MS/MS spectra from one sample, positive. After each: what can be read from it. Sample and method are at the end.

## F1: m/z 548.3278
[81.0700, 11%] "C6H9+"; [107.0854, 11%] "C8H11+"; [109.1012, 20%] "C8H13+"; [127.1117, 9%] "C8H15O+"; [159.1171, 9%] "C12H15+"; [229.1620, 14%] "C13H25OS+"; [243.1740, 10%] "C17H23O+"; [299.1743, 100%] "C15H25NO5+•"; [300.1802, 80%]; [379.2998, 22%]; [397.3101, 85%]; [398.3137, 22%]; [415.3206, 77%]; [416.3240, 23%]
Annotation: Ion formula C27H50NO8S+; adduct and structure open. This scan alone may not settle the call. tR 3.7 min.

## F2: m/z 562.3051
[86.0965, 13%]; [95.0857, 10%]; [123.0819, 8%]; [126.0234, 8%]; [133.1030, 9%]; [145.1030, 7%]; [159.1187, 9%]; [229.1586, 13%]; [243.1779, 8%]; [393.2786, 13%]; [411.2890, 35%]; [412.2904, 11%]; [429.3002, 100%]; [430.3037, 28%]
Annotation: C27H48NO9S+; most likely C27H44O9S as [M+NH4]+. No structure assigned. tR 3.7 min.

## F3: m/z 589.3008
[299.1380, 48%] "C17H19N2O3+"; [333.1829, 22%]; [343.1647, 23%] "C19H23N2O4+"; [346.1909, 42%] "C22H24N3O+"; [347.1942, 12%]; [348.2065, 42%] "C22H26N3O+"; [349.2096, 13%]; [392.1963, 17%] "C23H26N3O3+"; [406.2121, 26%] "C24H28N3O3+"; [421.2360, 19%]; [464.2181, 100%] "C26H30N3O5+"; [465.2240, 76%] "C28H33O6+"; [466.2320, 63%] "C26H32N3O5+"; [589.3013, 37%] "C33H41N4O6+ (precursor)"
Annotation: C33H41N4O6+; most likely C33H40N4O6 as [M+H]+. No structure assigned. Class: Tetrapyrroles and derivatives. tR 3.8 min.
Structure candidates for C33H40N4O6 [M+H]+, most likely first: CC=C1C(=CC2=NC(=Cc3[nH]c(CC4NC(=O)C(CC)=C4C)c(C)c3CCC(=O)O)C(CCC(=O)O)=C2C)NC(=O)C1C (in silico) (0.13); not listed (0.87)

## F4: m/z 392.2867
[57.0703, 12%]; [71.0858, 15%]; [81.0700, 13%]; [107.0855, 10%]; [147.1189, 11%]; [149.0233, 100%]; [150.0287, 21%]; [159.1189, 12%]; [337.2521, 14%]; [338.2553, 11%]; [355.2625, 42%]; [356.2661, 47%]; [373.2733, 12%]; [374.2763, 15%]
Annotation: Ion formula C24H39O4+; adduct and structure open. The selected precursor is its M+1 isotope peak. tR 3.8 min.

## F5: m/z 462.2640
[81.0708, 14%] "C6H9+"; [95.0855, 16%] "C7H11+"; [107.0856, 14%] "C8H11+"; [126.0220, 100%] "C2H8NO3S+"; [159.1171, 20%] "C12H15+"; [199.1484, 24%] "C15H19+"; [208.0638, 32%] "C7H14NO4S+"; [209.1326, 26%] "C16H17+"; [213.1638, 16%] "C16H21+"; [227.1428, 25%] "C16H19O+"; [319.2415, 32%] "C24H31+"; [337.2518, 57%] "C24H33O+"; [338.2557, 15%]; [462.2669, 52%] "C26H40NO4S+ (precursor)"
Annotation: Tentative composition C26H40NO4S+. May be an in-source fragment. tR 3.8 min.

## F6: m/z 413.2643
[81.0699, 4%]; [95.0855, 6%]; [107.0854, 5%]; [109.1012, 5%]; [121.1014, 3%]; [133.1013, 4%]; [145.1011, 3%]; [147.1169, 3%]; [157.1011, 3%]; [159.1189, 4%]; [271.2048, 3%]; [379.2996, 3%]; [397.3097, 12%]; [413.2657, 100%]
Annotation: C24H38NaO4+; most likely C24H38O4 as [M+Na]+. No structure assigned. tR 3.8 min.

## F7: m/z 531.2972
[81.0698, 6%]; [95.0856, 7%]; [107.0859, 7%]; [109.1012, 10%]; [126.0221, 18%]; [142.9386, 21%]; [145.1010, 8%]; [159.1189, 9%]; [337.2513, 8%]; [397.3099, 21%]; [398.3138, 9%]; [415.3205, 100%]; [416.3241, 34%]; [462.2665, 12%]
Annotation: Tentative composition C27H47O8S+. Another ion of the same compound would help confirm this. tR 3.8 min.

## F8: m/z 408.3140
[81.0699, 6%] "C6H9+"; [95.0854, 6%] "C7H11+"; [107.0854, 7%] "C8H11+"; [119.0856, 6%] "C9H11+"; [145.1011, 6%] "C11H13+"; [159.1167, 10%] "C12H15+"; [199.1484, 6%] "C15H19+"; [213.1638, 10%] "C16H21+"; [353.2471, 6%]; [354.2503, 8%]; [355.2627, 100%] "C24H35O2+ (2 H2O + NH3 lost)"; [356.2661, 30%]; [373.2733, 30%] "C24H37O3+ (H2O + NH3 lost)"; [374.2768, 10%]
Annotation: [M+NH4]+ of C24H38O4; a weak lead is 7alpha-hydroxy-3-oxo-5beta-cholan-24-oate, CC(CCC(=O)O)C1CCC2C3C(O)CC4CC(=O)CCC4(C)C3CCC12C or something close to it. tR 3.8 min.
Structure candidates for C24H38O4 [M+NH4]+, most likely first: Apocholic acid, CC(CCC(=O)O)C1CCC2=C3CCC4CC(O)CCC4(C)C3CC(O)C21C (0.30); 7alpha-hydroxy-3-oxo-5beta-cholan-24-oate, CC(CCC(=O)O)C1CCC2C3C(O)CC4CC(=O)CCC4(C)C3CCC12C (0.12); not listed (0.58)

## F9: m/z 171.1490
[55.0546, 7%] "C4H7+"; [72.0446, 56%] "C3H6NO+ (C6H13N lost)"; [83.0857, 14%] "C6H11+ (C3H8N2O lost)"; [88.9536, 5%]; [89.0709, 84%] "C3H9N2O+ (C6H10 lost)"; [99.0040, 3%]; [109.1023, 4%] "C8H13+ (CH6N2O lost)"; [122.0193, 22%]; [125.9626, 4%]; [130.9666, 8%]; [132.0052, 6%]; [148.9771, 16%]; [150.0141, 30%]; [171.1491, 100%] "C9H19N2O+ (precursor)"
Annotation: [M+H]+ of C9H18N2O; best candidate, uncertain: 3-Cyclohexyl-1,1-dimethylurea, CN(C)C(=O)NC1CCCCC1. tR 3.8 min.
Structure candidates for C9H18N2O [M+H]+, most likely first: 3-Cyclohexyl-1,1-dimethylurea, CN(C)C(=O)NC1CCCCC1 (0.63); not listed (0.37)

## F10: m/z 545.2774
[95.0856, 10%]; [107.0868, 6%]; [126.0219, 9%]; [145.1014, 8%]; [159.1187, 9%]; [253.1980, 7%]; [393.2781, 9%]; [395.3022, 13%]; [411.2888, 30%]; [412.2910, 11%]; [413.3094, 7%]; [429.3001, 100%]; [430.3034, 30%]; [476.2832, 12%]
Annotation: By mass alone: 145.1014 C11H13+, 95.0856 C7H11+. tR 3.8 min.

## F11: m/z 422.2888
[159.1190, 14%]; [305.2253, 26%] "C23H29+"; [323.2359, 46%] "C23H31O+ (CH9NO4 lost)"; [324.2404, 13%]; [333.2203, 19%] "C24H29O+ (H11NO4 lost)"; [351.2314, 100%] "C24H31O2+ (H9NO3 lost)"; [352.2341, 27%]; [353.2460, 18%]; [369.2420, 92%] "C24H33O3+ (2 H2O + NH3 lost)"; [370.2451, 25%]; [371.2573, 20%]; [387.2526, 76%] "C24H35O4+ (H2O + NH3 lost)"; [388.2554, 23%]; [405.2639, 20%] "C24H37O5+ (NH3 lost)"
Annotation: [M+NH4]+ of C24H36O5; a weak lead is 3a-7,12-diketo-cholanic-acid, CC(CCC(=O)O)C1CCC2C3C(=O)CC4CC(O)CCC4(C)C3CC(=O)C12C or something close to it. Class: Steroids and steroid derivatives. tR 3.8 min.
Structure candidates for C24H36O5 [M+NH4]+, most likely first: 3a-7,12-diketo-cholanic-acid, CC(CCC(=O)O)C1CCC2C3C(=O)CC4CC(O)CCC4(C)C3CC(=O)C12C (0.34); 3alpha-Hydroxy-1,7-dioxo-5beta-cholan-24-oic Acid, CC(CCC(=O)O)C1CCC2C3C(=O)CC4CC(O)CC(=O)C4(C)C3CCC12C (0.05); CC(CCC(=O)O)C1CCC2C3CC(=O)C4CC(=O)CCC4(C)C3CC(O)C12C (0.03); not listed (0.58)

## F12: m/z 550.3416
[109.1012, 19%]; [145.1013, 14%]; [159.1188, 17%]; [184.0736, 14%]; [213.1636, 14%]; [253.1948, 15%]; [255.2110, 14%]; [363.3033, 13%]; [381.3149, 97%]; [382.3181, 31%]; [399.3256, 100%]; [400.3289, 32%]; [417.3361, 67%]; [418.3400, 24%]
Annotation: C27H52NO8S+; most likely C27H48O8S as [M+NH4]+. No structure assigned. tR 3.9 min.

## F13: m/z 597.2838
[126.0220, 55%] "C2H8NO3S+"; [175.1482, 8%] "C13H19+"; [201.1642, 17%] "C15H21+"; [208.0639, 19%] "C7H14NO4S+"; [209.1324, 9%]; [215.1795, 13%] "C16H23+"; [337.2518, 16%]; [338.2547, 12%] "C16H36NO6+"; [339.2676, 14%] "C24H35O+"; [462.2668, 20%] "C22H40NO9+"; [463.2703, 19%] "C23H43O7S+"; [464.2829, 100%] "C22H42NO9+"; [465.2862, 32%]; [482.2933, 11%]
Annotation: [M+NH4]+ of C26H45NO9S2; a weak lead is Taurochenodeoxycholic acid 3-sulfate, CC(CCC(=O)NCCS(=O)(=O)O)C1CCC2C3C(O)CC4CC(OS(=O)(=O)O)CCC4(C)C3CCC12C or something close to it. tR 3.9 min.
Structure candidates for C26H45NO9S2 [M+NH4]+, most likely first: Taurochenodeoxycholic acid 3-sulfate, CC(CCC(=O)NCCS(=O)(=O)O)C1CCC2C3C(O)CC4CC(OS(=O)(=O)O)CCC4(C)C3CCC12C (0.18); Taurochenodeoxycholic acid 7-sulfate, CC(CCC(=O)NCCS(=O)(=O)O)C1CCC2C3C(OS(=O)(=O)O)CC4CC(O)CCC4(C)C3CCC12C (0.04); not listed (0.78)

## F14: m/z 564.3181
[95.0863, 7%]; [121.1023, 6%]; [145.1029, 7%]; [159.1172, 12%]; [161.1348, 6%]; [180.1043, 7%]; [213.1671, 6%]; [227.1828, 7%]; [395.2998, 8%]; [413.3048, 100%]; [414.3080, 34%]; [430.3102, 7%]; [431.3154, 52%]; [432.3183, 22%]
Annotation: C27H50NO9S+; most likely C27H46O9S as [M+NH4]+. No structure assigned. tR 3.9 min.

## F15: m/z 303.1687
[124.0758, 13%] "C7H10NO+"; [137.0598, 3%]; [148.0756, 10%] "C9H10NO+"; [166.0863, 16%] "C9H12NO2+"; [180.1019, 44%] "C10H14NO2+"; [181.1054, 5%]; [228.1245, 3%]; [230.1407, 5%]; [243.1488, 92%] "C15H19N2O+ (C2H4O2 lost)"; [244.1522, 19%]; [285.1585, 4%] "C17H21N2O2+ (H2O lost)"; [287.1381, 3%]; [288.1430, 3%]; [303.1691, 100%] "C17H23N2O3+ (precursor)"
Annotation: [M+H]+ of C17H22N2O3; a weak lead is CCC1=C(C)C(=O)NC1=Cc1[nH]c(C)c(CCC(=O)O)c1C or something close to it. tR 4.0 min.
Structure candidates for C17H22N2O3 [M+H]+, most likely first: CCC1=C(C)C(=O)NC1=Cc1[nH]c(C)c(CCC(=O)O)c1C (0.29); CCC1=C(CC)C(=Cc2[nH]cc(CCC(=O)O)c2C)NC1=O (0.05); CCC1=C(C)C(=O)NC1=Cc1cc(C)c(CCCC(=O)O)[nH]1 (0.04); not listed (0.62)

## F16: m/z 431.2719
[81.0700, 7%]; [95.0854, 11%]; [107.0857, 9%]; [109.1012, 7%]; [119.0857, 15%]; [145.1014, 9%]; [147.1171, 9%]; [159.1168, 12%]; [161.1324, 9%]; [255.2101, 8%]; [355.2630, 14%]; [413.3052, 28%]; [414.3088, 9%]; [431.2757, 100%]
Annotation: By mass alone: 161.1324 C12H17+, 159.1168 C12H15+, 147.1171 C11H15+, 145.1014 C11H13+, 119.0857 C9H11+, 109.1012 C8H13+, 107.0857 C8H11+, 95.0854 C7H11+, 81.0700 C6H9+. tR 4.0 min.

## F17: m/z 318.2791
[58.0656, 18%] "C3H8N+"; [81.0700, 4%] "C6H9+"; [91.0542, 58%] "C7H7+"; [92.0577, 3%]; [95.0855, 3%] "C7H11+"; [109.1012, 3%] "C8H13+"; [121.1028, 3%]; [123.1168, 3%] "C9H15+"; [226.2166, 29%] "C14H28NO+ (C7H8 lost)"; [227.2199, 5%]; [228.2321, 3%] "C14H30NO+ (C7H6 lost)"; [255.2140, 3%]; [273.2254, 3%]; [318.2785, 100%] "C21H36NO+ (precursor)"
Annotation: C21H36NO+; most likely C21H36NO as [M]+. No structure assigned. tR 4.0 min.
Structure candidates for C21H36NO [M]+, most likely first: CC(=O)CCCCCCCCCC[N+](C)(C)Cc1ccccc1 (in silico) (0.23); not listed (0.77)

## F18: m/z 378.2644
[95.0865, 4%] "C7H11+"; [126.0220, 15%]; [157.1012, 11%] "C12H13+"; [195.1201, 5%]; [211.1485, 9%]; [251.1792, 17%] "C19H23+"; [269.1895, 29%] "C19H25O+"; [270.1934, 8%]; [297.1528, 5%]; [297.1840, 100%] "C20H25O2+ (C2H11NO2 lost)"; [298.1870, 27%]; [315.1948, 72%] "C20H27O3+ (C2H9NO lost)"; [316.1987, 19%]; [360.2599, 5%]
Annotation: C22H36NO4+; most likely C22H32O4 as [M+NH4]+. No structure assigned. Class: Prenol lipids. tR 4.0 min.

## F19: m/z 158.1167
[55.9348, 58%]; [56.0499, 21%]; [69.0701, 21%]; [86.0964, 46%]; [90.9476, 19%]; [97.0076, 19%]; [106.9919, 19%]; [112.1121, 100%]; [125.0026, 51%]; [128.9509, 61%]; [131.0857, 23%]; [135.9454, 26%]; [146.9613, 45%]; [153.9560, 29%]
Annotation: C8H16NO2+; most likely C8H15NO2 as [M+H]+. No structure assigned. Much of the strong signal is not assigned to this ion. tR 4.0 min.

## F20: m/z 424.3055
[159.1167, 12%] "C12H15+"; [235.1479, 16%]; [245.1533, 20%]; [253.1583, 16%]; [271.1686, 29%]; [317.2257, 20%]; [335.2362, 46%] "C24H31O+ (H11NO4 lost)"; [336.2396, 15%]; [353.2473, 100%] "C24H33O2+ (H9NO3 lost)"; [354.2506, 30%]; [355.2626, 44%]; [371.2579, 40%] "C24H35O3+ (2 H2O + NH3 lost)"; [373.2731, 19%]; [389.2686, 22%] "C24H37O4+ (H2O + NH3 lost)"
Annotation: [M+NH4]+ of C24H38O5; best candidate, uncertain: 7-Ketodeoxycholic acid, CC(CCC(=O)O)C1CCC2C3C(=O)CC4CC(O)CCC4(C)C3CC(O)C12C. tR 4.0 min.
Structure candidates for C24H38O5 [M+NH4]+, most likely first: 7-Ketodeoxycholic acid, CC(CCC(=O)O)C1CCC2C3C(=O)CC4CC(O)CCC4(C)C3CC(O)C12C (0.67); not listed (0.33)

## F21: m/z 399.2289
[81.0700, 8%] "C6H9+"; [107.0491, 23%] "C7H7O+"; [108.0808, 17%] "C7H10N+"; [109.1012, 10%] "C8H13+"; [150.0914, 17%] "C9H12NO+"; [168.1019, 100%] "C9H14NO2+"; [169.1054, 11%]; [214.1227, 13%] "C14H16NO+"; [274.1431, 51%] "C16H20NO3+"; [275.1501, 8%]; [275.1793, 16%] "C21H23+"; [293.1851, 29%] "C16H25N2O3+"; [381.3229, 8%]; [399.2285, 14%] "C23H31N2O4+ (precursor)"
Annotation: C23H31N2O4+; most likely C23H30N2O4 as [M+H]+. No structure assigned. tR 4.0 min.

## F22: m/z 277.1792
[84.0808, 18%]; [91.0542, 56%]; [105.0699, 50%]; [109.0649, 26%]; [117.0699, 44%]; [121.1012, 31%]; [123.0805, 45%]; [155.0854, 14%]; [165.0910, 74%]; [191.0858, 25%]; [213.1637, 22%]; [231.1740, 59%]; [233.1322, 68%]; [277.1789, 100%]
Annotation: Precursor loses CH2O2 to 231.1740, CH2O2 + H2O to 213.1637. By mass alone: 121.1012 C9H13+, 117.0699 C9H9+, 105.0699 C8H9+, 91.0542 C7H7+, 84.0808 C5H10N+. Commonly read as 91.0542 (benzyl or tropylium), 84.0808 (lysine or pipecolate immonium), though other structures fit. tR 4.1 min.

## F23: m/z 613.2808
[126.0221, 44%] "C2H8NO3S+"; [159.1168, 8%] "C12H15+"; [208.0636, 14%] "C7H14NO4S+"; [209.1326, 17%]; [213.1638, 9%] "C16H21+"; [227.1431, 15%] "C16H19O+"; [319.2410, 23%]; [337.2518, 51%]; [338.2549, 16%]; [462.2673, 100%] "C22H40NO9+"; [463.2705, 36%]; [480.2777, 32%] "C22H42NO10+"; [481.2814, 12%]; [498.2894, 17%] "C23H48NO6S2+"
Annotation: [M+NH4]+ of C26H45NO10S2; a weak lead is 3-Sulfocholyltaurine, CC(CCC(=O)NCCS(=O)(=O)O)C1CCC2C3C(O)CC4CC(OS(=O)(=O)O)CCC4(C)C3CC(O)C12C or something close to it. tR 4.1 min.
Structure candidates for C26H45NO10S2 [M+NH4]+, most likely first: 3-Sulfocholyltaurine, CC(CCC(=O)NCCS(=O)(=O)O)C1CCC2C3C(O)CC4CC(OS(=O)(=O)O)CCC4(C)C3CC(O)C12C (0.28); CC(CCC(=O)NCCS(=O)(=O)O)C1CCC2C3C(OS(=O)(=O)O)CC4CC(O)CCC4(C)C3CC(O)C12C (0.14); CC(CCC(=O)NCCS(=O)(=O)O)C1CCC2C3C(O)CC4CC(O)CCC4(C)C3CC(OS(=O)(=O)O)C12C (in silico) (0.03); not listed (0.55)

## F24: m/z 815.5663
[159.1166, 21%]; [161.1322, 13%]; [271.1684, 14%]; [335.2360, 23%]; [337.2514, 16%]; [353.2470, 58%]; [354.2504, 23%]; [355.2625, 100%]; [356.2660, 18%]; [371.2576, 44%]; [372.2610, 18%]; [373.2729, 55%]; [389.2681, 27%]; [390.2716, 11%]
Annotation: By mass alone: 161.1322 C12H17+, 159.1166 C12H15+. tR 4.1 min.

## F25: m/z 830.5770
[245.1531, 11%] "C16H21O2+"; [253.1580, 8%] "C18H21O+"; [271.1685, 17%] "C18H23O2+"; [317.2255, 10%] "C24H29+"; [335.2360, 34%] "C24H31O+"; [353.2470, 100%] "C24H33O2+"; [354.2504, 24%]; [371.2577, 73%] "C24H35O3+"; [372.2610, 19%]; [389.2682, 80%] "C24H37O4+"; [390.2715, 19%]; [407.2788, 59%] "C24H39O5+"; [408.2821, 15%]; [424.3052, 13%] "C24H42NO5+"
Annotation: [2M+NH4]+ of C24H38O5; best candidate, uncertain: 3-alpha-7-beta-12-keto, CC(CCC(=O)O)C1CCC2C3C(O)CC4CC(O)CCC4(C)C3CC(=O)C12C. Another ion of the same compound would help confirm this. tR 4.1 min.

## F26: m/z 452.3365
[81.0708, 24%] "C6H9+"; [95.0865, 29%] "C7H11+"; [109.1012, 41%] "C8H13+"; [126.0236, 41%]; [145.1023, 22%] "C11H13+"; [147.1184, 23%]; [165.0932, 23%]; [353.2479, 100%] "C24H33O2+ (C2H13NO3 lost)"; [371.2583, 93%] "C24H35O3+ (C2H11NO2 lost)"; [372.2688, 34%] "C24H36O3+•"; [389.2689, 73%] "C24H37O4+ (C2H9NO lost)"; [390.2789, 29%] "C24H38O4+•"; [407.2875, 39%]; [452.3404, 50%] "C26H46NO5+ (precursor)"
Annotation: C26H46NO5+; most likely C26H42O5 as [M+NH4]+. No structure assigned. tR 4.1 min.

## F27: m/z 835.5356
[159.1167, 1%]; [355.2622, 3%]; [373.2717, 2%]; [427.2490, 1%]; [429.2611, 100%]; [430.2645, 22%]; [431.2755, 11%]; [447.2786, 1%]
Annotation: Tentative composition C48H76NaO10+. tR 4.1 min.

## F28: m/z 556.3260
[95.0865, 30%] "C7H11+"; [107.0856, 23%] "C8H11+"; [126.0220, 36%] "C2H8NO3S+"; [145.1012, 30%] "C11H13+"; [157.1012, 23%] "C12H13+"; [159.1168, 49%] "C12H15+"; [253.1946, 26%] "C19H25+"; [267.2100, 86%] "C20H27+"; [279.2150, 24%]; [349.2888, 27%] "C26H37+"; [377.2839, 61%] "C27H37O+"; [502.2987, 100%] "C29H44NO4S+ (3 H2O lost)"; [503.3019, 35%]; [520.3105, 28%] "C29H46NO5S+ (2 H2O lost)"
Annotation: Tentative composition C29H50NO7S+. tR 4.1 min.

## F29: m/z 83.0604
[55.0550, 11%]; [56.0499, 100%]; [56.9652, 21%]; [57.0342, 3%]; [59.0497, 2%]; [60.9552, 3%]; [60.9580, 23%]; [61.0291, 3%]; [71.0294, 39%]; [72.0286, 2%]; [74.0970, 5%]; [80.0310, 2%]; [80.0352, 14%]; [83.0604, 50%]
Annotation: C4H7N2+; most likely C4H6N2 as [M+H]+. No structure assigned. tR 4.1 min.

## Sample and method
Source: Mus musculus
Acquired on: Q-Exactive
Preparation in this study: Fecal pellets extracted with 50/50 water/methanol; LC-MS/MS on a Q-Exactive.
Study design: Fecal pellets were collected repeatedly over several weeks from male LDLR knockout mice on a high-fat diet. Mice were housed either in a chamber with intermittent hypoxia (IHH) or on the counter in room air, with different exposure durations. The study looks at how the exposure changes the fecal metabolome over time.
Time: collection 7
Cage: 4
Medium: high-fat diet
Latitude and longitude as deposited: 32.84 N, 117.26 W
Dose: 8 weeks
Treatment: room air control
Extract: 50/50 water/methanol
Material: feces
Setting: On counter
Genotype: LDLR knockout
Title: Mouse Fecal Metabolites
Tags: Mouse, Fecal, Feces
